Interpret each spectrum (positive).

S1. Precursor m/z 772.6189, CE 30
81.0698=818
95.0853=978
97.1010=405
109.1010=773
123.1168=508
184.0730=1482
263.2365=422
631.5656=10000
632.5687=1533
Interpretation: A weak lead: PC O-36:2, C44H86NO7P, [M+H]+. This scan alone may not settle the call. The spectrum may be mixed. It comes off at 16.2 min.
Annotated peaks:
  m/z 631.5656 C41H75O4+ (loss of C3H12NO3P)
  m/z 263.2365 C18H31O+
  m/z 184.0730 C5H15NO4P+
  m/z 123.1168 C9H15+
  m/z 109.1010 C8H13+
  m/z 97.1010 C7H13+
  m/z 95.0853 C7H11+
  m/z 81.0698 C6H9+

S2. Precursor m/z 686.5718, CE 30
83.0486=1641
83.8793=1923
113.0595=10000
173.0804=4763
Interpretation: Ion formula probably C43H76NO5+. The spectrum may be mixed. It comes off at 16.3 min.
Annotated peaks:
  m/z 173.0804 C8H13O4+
  m/z 113.0595 C6H9O2+
  m/z 83.0486 C5H7O+

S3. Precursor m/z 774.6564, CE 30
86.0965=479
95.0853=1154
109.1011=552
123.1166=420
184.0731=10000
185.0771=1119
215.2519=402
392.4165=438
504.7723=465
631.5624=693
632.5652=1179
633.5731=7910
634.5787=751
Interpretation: [M+H]+ of SM 39:1;O2, C44H89N2O6P. What was isolated is the M+1 isotope of that ion. The spectrum may be mixed. It comes off at 16.2 min.

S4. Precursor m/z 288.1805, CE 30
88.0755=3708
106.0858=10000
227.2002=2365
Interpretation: Ion formula probably C14H26NO5+. This scan alone may not settle the call. The spectrum may be mixed. It comes off at 16.2 min.
Annotated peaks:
  m/z 106.0858 C4H12NO2+ (loss of C10H14O3)
  m/z 88.0755 C4H10NO+

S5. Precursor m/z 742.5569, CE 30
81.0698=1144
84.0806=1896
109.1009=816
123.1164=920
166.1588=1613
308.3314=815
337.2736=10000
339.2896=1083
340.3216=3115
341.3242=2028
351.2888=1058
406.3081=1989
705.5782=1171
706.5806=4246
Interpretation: Losses from the precursor: HCl to 706.5806. Fragments with one fitting formula: 166.1588 C11H20N+, 123.1164 C9H15+, 109.1009 C8H13+, 84.0806 C5H10N+, 81.0698 C6H9+. The spectrum may be mixed. It comes off at 16.2 min.

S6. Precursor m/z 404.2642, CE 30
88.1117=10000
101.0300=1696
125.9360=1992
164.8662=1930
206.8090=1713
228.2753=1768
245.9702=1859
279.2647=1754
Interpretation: Fragments with one fitting formula: 88.1117 C5H14N+. Tentative formulas, best first: C20H38NO7+ (25% of fragment height). It comes off at 16.2 min.

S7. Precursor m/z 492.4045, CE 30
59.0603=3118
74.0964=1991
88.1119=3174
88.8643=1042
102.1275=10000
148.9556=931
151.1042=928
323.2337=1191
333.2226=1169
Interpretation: Ion formula probably C30H54NO4+. This scan alone may not settle the call. The spectrum may be mixed. It comes off at 16.2 min.
Annotated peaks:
  m/z 102.1275 C6H16N+
  m/z 88.1119 C5H14N+
  m/z 74.0964 C4H12N+

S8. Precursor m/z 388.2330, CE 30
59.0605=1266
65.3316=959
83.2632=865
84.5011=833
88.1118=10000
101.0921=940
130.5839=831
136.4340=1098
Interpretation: Ion formula probably C19H34NO7+. This ion alone may not settle the call. The spectrum may be mixed. It comes off at 16.2 min.
Annotated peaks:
  m/z 88.1118 C5H14N+

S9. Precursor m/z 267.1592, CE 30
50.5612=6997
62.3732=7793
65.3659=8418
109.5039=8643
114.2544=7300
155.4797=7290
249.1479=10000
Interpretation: Ion formula probably C15H23O4+. This scan alone may not settle the call. Some main peaks are unassigned, so the spectrum may be mixed. It comes off at 16.3 min.

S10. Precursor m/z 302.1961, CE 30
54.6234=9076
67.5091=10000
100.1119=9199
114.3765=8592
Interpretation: Ion formula probably C15H28NO5+. This scan alone may not settle the call. Some main peaks are unassigned, so the spectrum may be mixed. It comes off at 16.2 min.

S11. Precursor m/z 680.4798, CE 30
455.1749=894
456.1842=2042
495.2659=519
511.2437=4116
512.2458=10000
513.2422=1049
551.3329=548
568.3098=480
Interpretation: Ion formula probably C42H67NO4P+. This scan alone may not settle the call. Some main peaks are unassigned, so the spectrum may be mixed. The spectrum may be mixed. It comes off at 16.3 min.

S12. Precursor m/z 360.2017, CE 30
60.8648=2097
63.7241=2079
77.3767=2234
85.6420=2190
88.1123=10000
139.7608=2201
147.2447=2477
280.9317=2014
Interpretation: Ion formula probably C17H30NO7+. This ion alone may not settle the call. Some main peaks are unassigned, so the spectrum may be mixed. The spectrum may be mixed. It comes off at 16.3 min.

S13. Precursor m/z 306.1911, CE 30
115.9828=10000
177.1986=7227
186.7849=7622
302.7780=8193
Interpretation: Ion formula probably C14H28NO6+. This ion alone may not settle the call. Some main peaks are unassigned, so the spectrum may be mixed. It comes off at 16.3 min.

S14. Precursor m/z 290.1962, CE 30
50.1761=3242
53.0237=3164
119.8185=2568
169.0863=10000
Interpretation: Ion formula probably C14H28NO5+. This scan alone may not settle the call. Some main peaks are unassigned, so the spectrum may be mixed. The spectrum may be mixed. It comes off at 16.3 min.

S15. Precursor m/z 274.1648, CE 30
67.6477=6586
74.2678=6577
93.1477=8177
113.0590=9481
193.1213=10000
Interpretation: Ion formula probably C13H24NO5+. This scan alone may not settle the call. The spectrum may be mixed. It comes off at 16.3 min.

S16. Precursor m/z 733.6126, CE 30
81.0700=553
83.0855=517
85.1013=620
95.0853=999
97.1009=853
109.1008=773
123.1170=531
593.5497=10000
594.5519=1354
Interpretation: Ion formula probably C41H84N2O6P+. What was isolated is the M+2 isotope of that ion. It comes off at 16.2 min.

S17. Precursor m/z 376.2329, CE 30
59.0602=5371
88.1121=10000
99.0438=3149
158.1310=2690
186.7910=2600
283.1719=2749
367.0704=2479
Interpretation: Ion formula probably C18H34NO7+. This scan alone may not settle the call. The spectrum may be mixed. It comes off at 16.2 min.

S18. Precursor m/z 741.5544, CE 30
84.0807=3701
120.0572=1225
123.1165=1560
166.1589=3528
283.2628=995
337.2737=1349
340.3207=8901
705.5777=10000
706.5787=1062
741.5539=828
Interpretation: Losses from the precursor: HCl to 705.5777. Fragments with one fitting formula: 166.1589 C11H20N+, 123.1165 C9H15+, 84.0807 C5H10N+. It comes off at 16.2 min.

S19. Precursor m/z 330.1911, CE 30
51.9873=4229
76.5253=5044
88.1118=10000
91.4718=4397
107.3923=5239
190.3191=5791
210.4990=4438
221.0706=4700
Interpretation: Ion formula probably C16H28NO6+. This scan alone may not settle the call. Some main peaks are unassigned, so the spectrum may be mixed. The spectrum may be mixed. It comes off at 16.3 min.

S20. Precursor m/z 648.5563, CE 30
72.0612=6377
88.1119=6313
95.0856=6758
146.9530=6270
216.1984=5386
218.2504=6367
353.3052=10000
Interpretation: Ion formula probably C40H74NO5+. Some main peaks are unassigned, so the spectrum may be mixed. It comes off at 16.2 min.

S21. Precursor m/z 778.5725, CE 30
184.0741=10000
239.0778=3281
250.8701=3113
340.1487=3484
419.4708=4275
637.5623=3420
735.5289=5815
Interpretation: Ion formula probably C43H82NNaO7P+. This scan alone may not settle the call. It comes off at 16.2 min.

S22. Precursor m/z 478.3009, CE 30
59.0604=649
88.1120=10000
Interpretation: Fragments with one fitting formula: 88.1120 C5H14N+, 59.0604 C2H7N2+. The spectrum may be mixed. It comes off at 16.3 min.

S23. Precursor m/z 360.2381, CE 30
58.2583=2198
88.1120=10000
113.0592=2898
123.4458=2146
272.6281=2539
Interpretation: Ion formula probably C18H34NO6+. This scan alone may not settle the call. The spectrum may be mixed. It comes off at 16.2 min.
Annotated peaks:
  m/z 113.0592 C6H9O2+
  m/z 88.1120 C5H14N+

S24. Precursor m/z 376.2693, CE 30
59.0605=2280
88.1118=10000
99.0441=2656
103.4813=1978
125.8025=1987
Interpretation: Ion formula probably C19H38NO6+. This scan alone may not settle the call. The spectrum may be mixed. It comes off at 16.2 min.
Annotated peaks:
  m/z 99.0441 C5H7O2+
  m/z 88.1118 C5H14N+

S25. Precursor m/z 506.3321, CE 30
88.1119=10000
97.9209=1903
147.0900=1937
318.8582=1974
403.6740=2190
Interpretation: Fragments with one fitting formula: 88.1119 C5H14N+. Tentative formulas, best first: C25H48NO9+ (36% of fragment height). It comes off at 16.2 min.

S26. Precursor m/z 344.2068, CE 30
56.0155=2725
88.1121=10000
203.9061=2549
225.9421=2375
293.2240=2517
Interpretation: Ion formula probably C17H30NO6+. This ion alone may not settle the call. Some main peaks are unassigned, so the spectrum may be mixed. The spectrum may be mixed. It comes off at 16.3 min.

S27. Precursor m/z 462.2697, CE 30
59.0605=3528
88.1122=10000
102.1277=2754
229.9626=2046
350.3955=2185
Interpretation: Fragments with one fitting formula: 102.1277 C6H16N+, 88.1122 C5H14N+, 59.0605 C2H7N2+. The spectrum may be mixed. It comes off at 16.3 min.

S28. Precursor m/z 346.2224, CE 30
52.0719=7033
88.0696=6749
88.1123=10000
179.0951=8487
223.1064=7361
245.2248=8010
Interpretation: Ion formula probably C17H32NO6+. This scan alone may not settle the call. It comes off at 16.3 min.

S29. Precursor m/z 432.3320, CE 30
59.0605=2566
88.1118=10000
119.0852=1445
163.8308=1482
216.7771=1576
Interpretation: Fragments with one fitting formula: 119.0852 C9H11+, 88.1118 C5H14N+, 59.0605 C2H7N2+. Tentative formulas, best first: C23H46NO6+ (52% of fragment height). The spectrum may be mixed. It comes off at 16.3 min.

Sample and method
Organism: Caenorhabditis elegans
Acquired on: Thermo Orbitrap ID-X Tribrid
This injection: genotype: osm-8(dr170) mutant; medium: NGM plates with OP50, 51 mM NaCl; method: positive mode lipidomics, C18; time: day 1 adult; material: whole worms (day 1 adults); sample source: C.Elegans tissue
Title: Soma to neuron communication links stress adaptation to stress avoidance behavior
